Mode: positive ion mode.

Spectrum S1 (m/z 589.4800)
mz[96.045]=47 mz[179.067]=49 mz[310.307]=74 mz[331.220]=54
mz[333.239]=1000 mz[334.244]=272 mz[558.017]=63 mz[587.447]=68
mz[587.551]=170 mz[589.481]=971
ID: Likely formula C35H66O5 ([M+Na]+, ion C35H66NaO5+). RT = 579 s.
Peak formulas, by exact mass: 589.481: C35H66NaO5+ precursor; 333.239: C19H34NaO3+; 179.067: C8H12NaO3+

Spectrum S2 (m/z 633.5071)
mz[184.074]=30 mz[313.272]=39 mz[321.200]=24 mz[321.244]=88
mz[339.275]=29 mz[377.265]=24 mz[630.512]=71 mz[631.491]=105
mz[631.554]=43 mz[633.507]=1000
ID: Unassigned. RT = 546 s

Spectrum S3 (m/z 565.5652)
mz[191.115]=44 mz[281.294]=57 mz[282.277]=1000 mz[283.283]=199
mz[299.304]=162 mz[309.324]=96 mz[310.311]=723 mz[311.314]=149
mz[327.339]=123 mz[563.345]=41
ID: Best ion formula, uncertain: C36H73N2O2+. This scan alone may not settle the call. RT = 601 s

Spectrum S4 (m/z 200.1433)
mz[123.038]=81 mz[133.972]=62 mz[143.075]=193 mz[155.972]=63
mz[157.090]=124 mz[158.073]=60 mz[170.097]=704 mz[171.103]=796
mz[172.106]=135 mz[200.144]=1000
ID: Best ion formula, uncertain: C14H18N+. The call may need more than this one scan. RT = 591 s

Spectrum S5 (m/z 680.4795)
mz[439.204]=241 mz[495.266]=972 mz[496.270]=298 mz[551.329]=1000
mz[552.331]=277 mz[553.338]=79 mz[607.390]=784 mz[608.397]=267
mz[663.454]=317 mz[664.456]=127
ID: Likely Tris(2,4-di-tert-butylphenyl)phosphate, CC(C)(C)c1ccc(OP(=O)(Oc2ccc(C(C)(C)C)cc2C(C)(C)C)Oc2ccc(C(C)(C)C)cc2C(C)(C)C)c(C(C)(C)C)c1 (C42H63O4P, [M+NH4]+). Class: Organic phosphoric acids and derivatives. RT = 585 s.
Peak formulas, by exact mass: 663.454: C42H64O4P+ (loss of NH3); 608.397: C38H57O4P+•; 607.390: C38H56O4P+ (loss of C4H11N); 551.329: C34H48O4P+; 495.266: C30H40O4P+; 439.204: C26H32O4P+
Chance of each structure for C42H63O4P [M+NH4]+: Tris(2,4-di-tert-butylphenyl)phosphate, CC(C)(C)c1ccc(OP(=O)(Oc2ccc(C(C)(C)C)cc2C(C)(C)C)Oc2ccc(C(C)(C)C)cc2C(C)(C)C)c(C(C)(C)C)c1, p=80%; other, p=20%

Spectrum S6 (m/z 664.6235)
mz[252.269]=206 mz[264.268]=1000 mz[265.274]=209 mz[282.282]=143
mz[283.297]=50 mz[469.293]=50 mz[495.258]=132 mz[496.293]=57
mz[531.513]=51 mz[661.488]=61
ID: Tentative formulas, best first: C42H82NO4+, score 0.28. RT = 644 s

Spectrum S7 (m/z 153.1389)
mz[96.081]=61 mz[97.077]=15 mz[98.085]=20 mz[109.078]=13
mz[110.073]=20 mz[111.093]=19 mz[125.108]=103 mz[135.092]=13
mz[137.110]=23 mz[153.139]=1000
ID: Composition C9H17N2+; not identified further. Class: Azepanes. This scan alone may not settle the call. RT = 730 s.
Peak formulas, by exact mass: 153.139: C9H17N2+ precursor; 125.108: C7H13N2+ (loss of C2H4); 111.093: C6H11N2+ (loss of C3H6); 96.081: C6H10N+ (loss of C3H7N)

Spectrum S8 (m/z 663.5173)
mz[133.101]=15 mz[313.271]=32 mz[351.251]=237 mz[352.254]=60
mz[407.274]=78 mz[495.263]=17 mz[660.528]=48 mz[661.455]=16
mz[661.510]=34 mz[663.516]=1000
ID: Likely formula C38H72O7 ([M+Na]+, ion C38H72NaO7+). RT = 549 s

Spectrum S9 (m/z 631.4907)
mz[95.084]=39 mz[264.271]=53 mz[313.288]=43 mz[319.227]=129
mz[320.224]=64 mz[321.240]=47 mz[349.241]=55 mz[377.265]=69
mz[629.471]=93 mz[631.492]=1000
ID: Best ion formula, uncertain: C37H68NaO6+. The call may need more than this one scan. RT = 551 s

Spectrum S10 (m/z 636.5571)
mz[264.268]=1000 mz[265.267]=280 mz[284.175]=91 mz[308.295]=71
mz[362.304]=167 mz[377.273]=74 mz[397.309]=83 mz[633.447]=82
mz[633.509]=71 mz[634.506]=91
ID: Best ion formula, uncertain: C39H74NO5+. RT = 573 s.
Peak formulas, by exact mass: 362.304: C23H40NO2+; 308.295: C20H38NO+; 264.268: C18H34N+

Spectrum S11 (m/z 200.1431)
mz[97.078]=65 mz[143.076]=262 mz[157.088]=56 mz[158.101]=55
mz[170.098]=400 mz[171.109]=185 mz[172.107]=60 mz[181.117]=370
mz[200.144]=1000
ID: Best ion formula, uncertain: C14H18N+. The call may need more than this one scan. Some main peaks are unassigned, so the spectrum may be mixed. RT = 693 s

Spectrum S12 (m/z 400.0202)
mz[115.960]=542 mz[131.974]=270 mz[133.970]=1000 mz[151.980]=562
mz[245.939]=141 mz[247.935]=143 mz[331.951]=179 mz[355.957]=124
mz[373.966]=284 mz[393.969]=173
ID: Reads as inorganic or metal-containing ion. RT = 775 s

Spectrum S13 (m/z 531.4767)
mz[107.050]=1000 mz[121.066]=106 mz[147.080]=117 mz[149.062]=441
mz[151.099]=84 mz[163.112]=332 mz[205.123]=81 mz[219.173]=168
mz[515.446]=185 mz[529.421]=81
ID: Fragments with one fitting formula: 163.112 C11H15O+. RT = 603 s

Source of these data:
Study organism: Chordata
Acquired on: maXis
Animal group: reptile
Extract: methanol (100%)
Material: feces (bile acid extract)
Health: no disease reported
Method: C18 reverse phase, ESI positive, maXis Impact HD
Project: TEST Bile Acids
